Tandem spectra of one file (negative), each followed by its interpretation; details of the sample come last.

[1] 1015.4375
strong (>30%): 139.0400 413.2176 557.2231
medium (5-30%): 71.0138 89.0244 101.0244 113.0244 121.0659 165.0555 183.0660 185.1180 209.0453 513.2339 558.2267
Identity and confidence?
Low-mass fragments fit 139.0400 C7H7O3-, 121.0659 C8H9O-, 113.0244 C5H5O3-, 101.0244 C4H5O3-, 89.0244 C3H5O3-, 71.0138 C3H3O2-. Formula: undetermined. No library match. Energy setting: 27.5.

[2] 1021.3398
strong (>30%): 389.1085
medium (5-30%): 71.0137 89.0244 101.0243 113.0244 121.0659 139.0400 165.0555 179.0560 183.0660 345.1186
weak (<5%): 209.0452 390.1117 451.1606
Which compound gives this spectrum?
Low-mass fragments fit 139.0400 C7H7O3-, 121.0659 C8H9O-, 113.0244 C5H5O3-, 101.0243 C4H5O3-, 89.0244 C3H5O3-, 71.0137 C3H3O2-. Formula: undetermined. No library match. Energy setting: 27.5.

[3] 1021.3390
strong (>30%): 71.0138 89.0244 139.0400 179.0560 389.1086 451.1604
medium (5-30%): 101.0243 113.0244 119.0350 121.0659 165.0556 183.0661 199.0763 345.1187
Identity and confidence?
Low-mass fragments fit 139.0400 C7H7O3-, 121.0659 C8H9O-, 119.0350 C4H7O4-, 113.0244 C5H5O3-, 101.0243 C4H5O3-, 89.0244 C3H5O3-, 71.0138 C3H3O2-. Often a marker: 113.0244 (hexuronic acid or hexose fragment), 89.0244 (lactate); isomers are possible. Formula: undetermined. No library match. Energy setting: 27.5.

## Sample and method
Source given for the study: Forsythia viridissima
Mass spectrometer: Q Exactive
Title: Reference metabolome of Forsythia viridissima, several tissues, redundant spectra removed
